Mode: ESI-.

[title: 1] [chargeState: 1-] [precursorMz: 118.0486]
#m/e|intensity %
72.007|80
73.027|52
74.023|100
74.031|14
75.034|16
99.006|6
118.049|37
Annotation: Mass differences fit CH3NO to 73.027, C2H6O to 72.007. Observed at 8.5 min. Collision energy 35.

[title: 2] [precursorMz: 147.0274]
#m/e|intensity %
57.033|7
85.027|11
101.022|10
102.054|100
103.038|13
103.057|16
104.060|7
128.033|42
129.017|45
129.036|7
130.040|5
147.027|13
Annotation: Mass differences fit H2O to 129.017, CO2 to 103.038, CH2O2 to 101.022. Observed at 8.5 min. Collision energy 35.

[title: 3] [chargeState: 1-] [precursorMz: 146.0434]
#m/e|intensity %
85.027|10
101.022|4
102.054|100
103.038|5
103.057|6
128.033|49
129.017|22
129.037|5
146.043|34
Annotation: Mass differences fit NH3 to 129.017, H2O to 128.033, CO2 to 102.054. Observed at 8.5 min. Collision energy 35.

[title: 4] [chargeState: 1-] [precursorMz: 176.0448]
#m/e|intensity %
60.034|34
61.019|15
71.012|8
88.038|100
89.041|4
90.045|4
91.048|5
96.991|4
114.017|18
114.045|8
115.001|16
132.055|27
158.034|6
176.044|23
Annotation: Tentative composition C6H7N3NaO2-. This ion alone may not settle the call. Observed at 8.6 min. Collision energy 35.

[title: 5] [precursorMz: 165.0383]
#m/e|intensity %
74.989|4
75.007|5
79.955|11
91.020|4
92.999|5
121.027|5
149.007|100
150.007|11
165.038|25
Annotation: Ranked ion formulas (unconfirmed): C9H9OS- (score 0.34, explains 44%). Observed at 8.6 min. Collision energy 35.

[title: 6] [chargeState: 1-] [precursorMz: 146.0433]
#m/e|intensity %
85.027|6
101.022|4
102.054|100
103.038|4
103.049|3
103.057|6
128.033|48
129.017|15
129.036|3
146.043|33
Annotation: Mass differences fit NH3 to 129.017, H2O to 128.033, CO2 to 102.054. Observed at 8.7 min. Collision energy 35.

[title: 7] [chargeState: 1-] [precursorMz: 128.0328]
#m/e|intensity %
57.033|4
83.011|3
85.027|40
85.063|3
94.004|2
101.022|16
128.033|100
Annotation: Mass differences fit HCN to 101.022, HNCO to 85.027. Observed at 8.7 min. Collision energy 35.

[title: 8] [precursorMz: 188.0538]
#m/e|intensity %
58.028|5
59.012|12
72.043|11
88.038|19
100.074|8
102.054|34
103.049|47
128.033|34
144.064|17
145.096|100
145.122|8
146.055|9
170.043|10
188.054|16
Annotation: Mass differences fit CO2 to 144.064, C2H4O2 to 128.033, C3H2O3 to 102.054, C5H7NO3 to 59.012. Observed at 8.8 min. Collision energy 35.

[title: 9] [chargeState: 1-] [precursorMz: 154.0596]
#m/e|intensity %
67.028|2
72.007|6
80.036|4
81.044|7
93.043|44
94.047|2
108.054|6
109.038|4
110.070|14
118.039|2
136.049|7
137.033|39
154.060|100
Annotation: Mass differences fit NH3 to 137.033, H2O to 136.049, CO2 to 110.070, CH2O2 to 108.054. Observed at 8.8 min. Collision energy 35.

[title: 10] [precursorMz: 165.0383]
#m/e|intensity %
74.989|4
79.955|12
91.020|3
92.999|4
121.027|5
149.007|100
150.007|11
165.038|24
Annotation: Ranked ion formulas (unconfirmed): C9H9OS- (score 0.38, explains 42%). Observed at 8.8 min. Collision energy 35.

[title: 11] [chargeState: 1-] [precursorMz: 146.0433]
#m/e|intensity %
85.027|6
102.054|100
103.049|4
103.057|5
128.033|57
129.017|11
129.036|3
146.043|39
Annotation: Mass differences fit NH3 to 129.017, H2O to 128.033, CO2 to 102.054. Observed at 8.9 min. Collision energy 35.

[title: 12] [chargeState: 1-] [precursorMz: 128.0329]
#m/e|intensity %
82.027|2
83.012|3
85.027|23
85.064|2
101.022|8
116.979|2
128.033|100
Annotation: Mass differences fit HCN to 101.022, HNCO to 85.027, CH3NO to 83.012. Observed at 8.9 min. Collision energy 35.

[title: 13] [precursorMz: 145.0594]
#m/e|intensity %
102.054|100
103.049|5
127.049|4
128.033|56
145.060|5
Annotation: Mass differences fit NH3 to 128.033, HNCO to 102.054. Observed at 8.9 min. Collision energy 35.

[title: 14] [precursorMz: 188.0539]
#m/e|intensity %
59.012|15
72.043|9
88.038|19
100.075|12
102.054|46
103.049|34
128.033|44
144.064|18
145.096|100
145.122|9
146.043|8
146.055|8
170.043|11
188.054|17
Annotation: Mass differences fit CO2 to 144.064, C2H4O2 to 128.033, C3H2O3 to 102.054, C5H7NO3 to 59.012. Observed at 8.9 min. Collision energy 35.

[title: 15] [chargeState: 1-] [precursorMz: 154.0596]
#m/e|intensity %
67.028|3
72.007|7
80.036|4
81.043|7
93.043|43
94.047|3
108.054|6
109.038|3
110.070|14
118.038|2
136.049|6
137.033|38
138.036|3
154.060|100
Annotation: Mass differences fit NH3 to 137.033, H2O to 136.049, CO2 to 110.070, CH2O2 to 108.054. Observed at 8.9 min. Collision energy 35.

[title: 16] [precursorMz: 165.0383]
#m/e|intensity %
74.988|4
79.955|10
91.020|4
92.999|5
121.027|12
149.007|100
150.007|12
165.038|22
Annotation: Ranked ion formulas (unconfirmed): C9H9OS- (score 0.30, explains 43%). Observed at 8.9 min. Collision energy 35.

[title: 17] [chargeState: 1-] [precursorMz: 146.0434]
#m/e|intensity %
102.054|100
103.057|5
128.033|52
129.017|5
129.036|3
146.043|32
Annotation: Mass differences fit H2O to 128.033, CO2 to 102.054. Observed at 9.0 min. Collision energy 35.

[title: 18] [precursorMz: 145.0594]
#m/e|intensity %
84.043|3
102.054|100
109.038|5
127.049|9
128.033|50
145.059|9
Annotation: Mass differences fit NH3 to 128.033, HNCO to 102.054. Observed at 9.0 min. Collision energy 35.

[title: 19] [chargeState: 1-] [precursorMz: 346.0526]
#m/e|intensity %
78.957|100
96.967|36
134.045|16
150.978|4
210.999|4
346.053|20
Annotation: Reads as inorganic or metal-containing ion. (p = 0.80). Observed at 9.1 min. Collision energy 35.

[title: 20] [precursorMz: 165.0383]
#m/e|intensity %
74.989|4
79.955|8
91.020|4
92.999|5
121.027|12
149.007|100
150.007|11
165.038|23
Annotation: Ranked ion formulas (unconfirmed): C9H9OS- (score 0.32, explains 44%). Observed at 9.1 min. Collision energy 35.

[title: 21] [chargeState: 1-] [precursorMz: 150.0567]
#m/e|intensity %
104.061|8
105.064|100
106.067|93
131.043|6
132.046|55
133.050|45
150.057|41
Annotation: Mass differences fit H2O to 132.046, CO2 to 106.067. Small ions: 106.067 C7H8N-. Observed at 9.1 min. Collision energy 35.

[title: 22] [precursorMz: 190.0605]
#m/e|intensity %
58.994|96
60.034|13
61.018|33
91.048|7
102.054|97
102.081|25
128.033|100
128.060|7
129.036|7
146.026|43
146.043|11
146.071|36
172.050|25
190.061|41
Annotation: Mass differences fit H2O to 172.050, CO2 to 146.071, C5H7NO3 to 61.018. Observed at 9.2 min. Collision energy 35.

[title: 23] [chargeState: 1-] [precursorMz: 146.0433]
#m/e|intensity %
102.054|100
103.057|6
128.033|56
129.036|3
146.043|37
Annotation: Mass differences fit H2O to 128.033, CO2 to 102.054. Observed at 9.2 min. Collision energy 35.

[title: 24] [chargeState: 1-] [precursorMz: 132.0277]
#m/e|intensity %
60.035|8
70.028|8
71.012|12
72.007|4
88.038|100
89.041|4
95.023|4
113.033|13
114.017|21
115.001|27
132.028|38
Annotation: Likely magnesium adduct ion: MgC4H7NONa-. (p = 0.72). Observed at 9.2 min. Collision energy 35.

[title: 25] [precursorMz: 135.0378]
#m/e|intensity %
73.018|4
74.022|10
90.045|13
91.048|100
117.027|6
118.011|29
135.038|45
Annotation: Mass differences fit NH3 to 118.011, CO2 to 91.048. Observed at 9.2 min. Collision energy 35.

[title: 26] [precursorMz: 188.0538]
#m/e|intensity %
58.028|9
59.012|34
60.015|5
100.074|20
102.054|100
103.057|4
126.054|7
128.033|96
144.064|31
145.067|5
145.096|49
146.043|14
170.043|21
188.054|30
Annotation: Mass differences fit CO2 to 144.064, C2H4O2 to 128.033, C3H2O3 to 102.054, C5H7NO3 to 59.012. Observed at 9.2 min. Collision energy 35.

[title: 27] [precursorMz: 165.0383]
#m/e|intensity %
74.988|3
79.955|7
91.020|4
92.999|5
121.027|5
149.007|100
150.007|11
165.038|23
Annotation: Ranked ion formulas (unconfirmed): C9H9OS- (score 0.31, explains 45%). Observed at 9.3 min. Collision energy 35.

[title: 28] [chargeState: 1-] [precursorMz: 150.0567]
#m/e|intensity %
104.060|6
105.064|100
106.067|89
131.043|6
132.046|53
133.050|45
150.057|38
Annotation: Mass differences fit H2O to 132.046, CO2 to 106.067. Small ions: 106.067 C7H8N-. Observed at 9.3 min. Collision energy 35.

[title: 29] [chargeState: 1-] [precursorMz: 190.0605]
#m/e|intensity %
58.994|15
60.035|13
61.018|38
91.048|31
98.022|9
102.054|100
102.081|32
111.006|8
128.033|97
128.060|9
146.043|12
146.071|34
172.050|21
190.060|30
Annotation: Mass differences fit H2O to 172.050, CO2 to 146.071, C5H7NO3 to 61.018. Observed at 9.3 min. Collision energy 35.

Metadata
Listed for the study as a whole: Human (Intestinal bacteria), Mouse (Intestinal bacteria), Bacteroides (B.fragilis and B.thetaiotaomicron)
Instrument: Thermo Q-Exactive HF
Study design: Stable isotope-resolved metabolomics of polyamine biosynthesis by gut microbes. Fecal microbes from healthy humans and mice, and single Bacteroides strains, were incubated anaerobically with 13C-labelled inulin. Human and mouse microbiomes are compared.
Method: HILIC-HRMS
Material: microbial cells
Time: 24 h
Treatment: 13C-labelled inulin tracer
Study: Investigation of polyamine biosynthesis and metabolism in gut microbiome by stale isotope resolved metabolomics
